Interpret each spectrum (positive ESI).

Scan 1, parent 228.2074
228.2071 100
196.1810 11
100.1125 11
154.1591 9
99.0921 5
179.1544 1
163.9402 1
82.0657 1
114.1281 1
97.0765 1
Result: Likely formula C12H25N3O ([M+H]+, ion C12H26N3O+). Eluted at 216 s.
Annotated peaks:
- m/z 82.0657 C5H8N+
- m/z 97.0765 C5H9N2+
- m/z 99.0921 C5H11N2+
- m/z 100.1125 C6H14N+
- m/z 114.1281 C7H16N+
- m/z 154.1591 C10H20N+ loss of C2H6N2O
- m/z 179.1544 C11H19N2+ loss of CH7NO
- m/z 196.1810 C11H22N3+ loss of CH4O
- m/z 228.2071 precursor

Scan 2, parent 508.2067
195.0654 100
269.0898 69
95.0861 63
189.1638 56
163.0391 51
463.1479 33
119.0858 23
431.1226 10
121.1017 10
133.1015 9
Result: Formula: undetermined. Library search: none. Eluted at 274 s.

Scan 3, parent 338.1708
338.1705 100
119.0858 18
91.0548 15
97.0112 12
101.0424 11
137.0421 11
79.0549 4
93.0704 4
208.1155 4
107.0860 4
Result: Formula: undetermined. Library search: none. Eluted at 358 s.

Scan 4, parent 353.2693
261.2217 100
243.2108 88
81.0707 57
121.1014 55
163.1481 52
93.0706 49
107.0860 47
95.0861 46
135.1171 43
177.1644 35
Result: Likely the lipid MG 18:3 (C21H36O4, [M+H]+). Eluted at 430 s.
Annotated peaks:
- m/z 81.0707 C6H9+
- m/z 93.0706 C7H9+
- m/z 95.0861 C7H11+
- m/z 107.0860 C8H11+
- m/z 121.1014 C9H13+
- m/z 135.1171 C10H15+
- m/z 163.1481 C12H19+
- m/z 177.1644 C13H21+
- m/z 243.2108 C18H27+
- m/z 261.2217 C18H29O+ loss of C3H8O3

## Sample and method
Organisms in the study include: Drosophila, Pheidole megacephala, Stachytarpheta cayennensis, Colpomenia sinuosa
Acquired on: Q Exactive
Sample metadata: material: insect; extract: methanol-water (4:1); latitude and longitude as deposited: 21.64 N, 158.07 W; method: C18 reverse phase, positive mode, Q Exactive
Dataset: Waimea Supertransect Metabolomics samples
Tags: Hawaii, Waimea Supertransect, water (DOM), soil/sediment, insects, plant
